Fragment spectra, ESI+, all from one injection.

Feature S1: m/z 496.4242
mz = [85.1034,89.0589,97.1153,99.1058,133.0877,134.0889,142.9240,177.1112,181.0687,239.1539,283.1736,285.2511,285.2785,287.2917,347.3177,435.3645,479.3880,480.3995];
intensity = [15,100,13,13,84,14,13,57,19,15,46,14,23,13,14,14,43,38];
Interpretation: Tentative composition C26H58NO7+. This scan alone may not settle the call. RT 388 s.

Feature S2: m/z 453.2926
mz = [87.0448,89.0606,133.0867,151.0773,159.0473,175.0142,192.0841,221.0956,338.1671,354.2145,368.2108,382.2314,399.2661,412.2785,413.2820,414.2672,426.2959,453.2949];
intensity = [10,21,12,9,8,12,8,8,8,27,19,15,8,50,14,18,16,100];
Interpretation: Small ions: 133.0867 C6H13O3+, 89.0606 C4H9O2+, 87.0448 C4H7O2+. Formula: undetermined. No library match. RT 355 s.

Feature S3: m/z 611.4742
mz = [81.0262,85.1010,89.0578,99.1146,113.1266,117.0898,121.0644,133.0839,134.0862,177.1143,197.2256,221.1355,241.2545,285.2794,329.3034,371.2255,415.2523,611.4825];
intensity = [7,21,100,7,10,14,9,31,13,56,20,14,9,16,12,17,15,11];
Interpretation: Tentative composition C32H67O10+. This scan alone may not settle the call. Some main peaks are unassigned, so the spectrum may be mixed. RT 384 s.

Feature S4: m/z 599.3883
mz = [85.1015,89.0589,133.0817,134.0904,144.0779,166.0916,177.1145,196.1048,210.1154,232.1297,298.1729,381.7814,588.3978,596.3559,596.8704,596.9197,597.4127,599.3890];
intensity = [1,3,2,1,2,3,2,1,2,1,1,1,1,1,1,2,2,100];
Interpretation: Small ions: 89.0589 C4H9O2+, 85.1015 C6H13+. Formula: undetermined. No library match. RT 392 s.

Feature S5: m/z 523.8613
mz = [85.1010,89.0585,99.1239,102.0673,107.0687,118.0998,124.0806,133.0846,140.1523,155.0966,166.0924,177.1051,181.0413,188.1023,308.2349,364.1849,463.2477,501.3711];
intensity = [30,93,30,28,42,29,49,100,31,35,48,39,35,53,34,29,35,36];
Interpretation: Small ions: 85.1010 C6H13+. Formula: undetermined. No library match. RT 374 s.

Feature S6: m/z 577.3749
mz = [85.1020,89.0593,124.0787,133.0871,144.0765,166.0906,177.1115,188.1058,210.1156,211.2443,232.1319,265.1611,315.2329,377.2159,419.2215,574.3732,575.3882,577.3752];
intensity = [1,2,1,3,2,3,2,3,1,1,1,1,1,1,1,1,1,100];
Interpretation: Small ions: 89.0593 C4H9O2+, 85.1020 C6H13+. Formula: undetermined. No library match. RT 393 s.

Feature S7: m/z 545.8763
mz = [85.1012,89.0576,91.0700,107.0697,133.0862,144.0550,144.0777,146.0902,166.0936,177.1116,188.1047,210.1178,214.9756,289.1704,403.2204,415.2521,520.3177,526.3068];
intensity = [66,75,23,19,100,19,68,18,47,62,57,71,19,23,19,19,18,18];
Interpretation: Small ions: 144.0550 C8H6N3+, 107.0697 C4H11O3+, 85.1012 C6H13+. Formula: undetermined. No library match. RT 373 s.

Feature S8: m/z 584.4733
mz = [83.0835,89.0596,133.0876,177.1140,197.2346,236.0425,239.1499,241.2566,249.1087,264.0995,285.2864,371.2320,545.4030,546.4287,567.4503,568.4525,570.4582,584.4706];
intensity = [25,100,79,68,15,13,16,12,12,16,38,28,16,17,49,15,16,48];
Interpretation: Tentative composition C30H66NO9+. RT 386 s.
Peaks: 89.0596: C4H9O2+; 177.1140: C11H15NO+•; 239.1499: C10H23O6+; 567.4503: C30H63O9+ (NH3 lost); 584.4706: C30H66NO9+ precursor

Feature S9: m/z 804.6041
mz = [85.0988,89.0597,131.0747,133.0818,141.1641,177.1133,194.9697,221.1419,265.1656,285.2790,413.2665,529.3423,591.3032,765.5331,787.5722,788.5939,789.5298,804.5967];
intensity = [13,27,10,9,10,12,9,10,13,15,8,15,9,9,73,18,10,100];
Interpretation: Small ions: 141.1641 C10H21+, 89.0597 C4H9O2+. Formula: undetermined. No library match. RT 379 s.

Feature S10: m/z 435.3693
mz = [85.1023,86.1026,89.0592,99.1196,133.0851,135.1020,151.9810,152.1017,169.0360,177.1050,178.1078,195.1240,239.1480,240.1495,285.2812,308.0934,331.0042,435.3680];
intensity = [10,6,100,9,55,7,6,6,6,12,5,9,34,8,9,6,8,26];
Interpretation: C24H51O6+; most likely C24H50O6 as [M+H]+. No structure assigned. This scan alone may not settle the call. RT 389 s.
Peaks: 135.1020: C6H15O3+; 195.1240: C8H19O5+; 239.1480: C10H23O6+ (C14H28 lost); 435.3680: C24H51O6+ precursor
Structure candidates for C24H50O6 [M+H]+, most likely first: CCCCCCCCCCCCCCOCCOCCOCCOCCOCCO 0.33; CCCCCCCCOCCOCCOCCOCCOCCOCCCCCC 0.09; CCCCCCCCCCOCCOCCOCCOCCOCCOCCCC 0.03; none of these 0.55

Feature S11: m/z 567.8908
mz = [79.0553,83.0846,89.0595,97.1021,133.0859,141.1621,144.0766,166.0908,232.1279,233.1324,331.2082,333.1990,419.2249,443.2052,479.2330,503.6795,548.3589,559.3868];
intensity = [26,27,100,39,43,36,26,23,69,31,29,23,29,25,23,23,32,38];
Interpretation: Small ions: 97.1021 C7H13+, 89.0595 C4H9O2+, 83.0846 C6H11+, 79.0553 C6H7+. Formula: undetermined. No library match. RT 372 s.

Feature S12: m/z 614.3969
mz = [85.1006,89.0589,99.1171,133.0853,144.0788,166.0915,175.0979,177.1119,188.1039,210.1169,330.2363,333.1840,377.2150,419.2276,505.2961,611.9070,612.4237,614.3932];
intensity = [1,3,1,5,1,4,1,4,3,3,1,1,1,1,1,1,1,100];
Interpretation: Small ions: 99.1171 C7H15+, 89.0589 C4H9O2+, 85.1006 C6H13+. Formula: undetermined. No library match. RT 369 s.

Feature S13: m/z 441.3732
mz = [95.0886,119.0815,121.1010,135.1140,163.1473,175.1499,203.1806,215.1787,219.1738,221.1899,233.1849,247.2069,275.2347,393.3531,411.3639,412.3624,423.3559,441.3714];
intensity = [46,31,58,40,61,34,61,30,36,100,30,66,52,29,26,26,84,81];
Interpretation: Ion formula C30H49O2+; adduct and structure open. RT 334 s.

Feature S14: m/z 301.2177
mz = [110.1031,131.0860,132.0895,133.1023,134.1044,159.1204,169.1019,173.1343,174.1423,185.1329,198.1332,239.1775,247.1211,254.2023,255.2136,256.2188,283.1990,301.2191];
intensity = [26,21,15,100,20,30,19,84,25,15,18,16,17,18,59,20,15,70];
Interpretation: Small ions: 169.1019 C13H13+, 131.0860 C10H11+. Formula: undetermined. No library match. RT 323 s.

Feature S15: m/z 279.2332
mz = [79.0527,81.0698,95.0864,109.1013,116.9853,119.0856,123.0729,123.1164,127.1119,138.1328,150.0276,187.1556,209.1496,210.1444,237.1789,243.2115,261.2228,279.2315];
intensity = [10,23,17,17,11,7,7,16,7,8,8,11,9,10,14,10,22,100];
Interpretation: Ion formula C18H31O2+; adduct and structure open. RT 361 s.
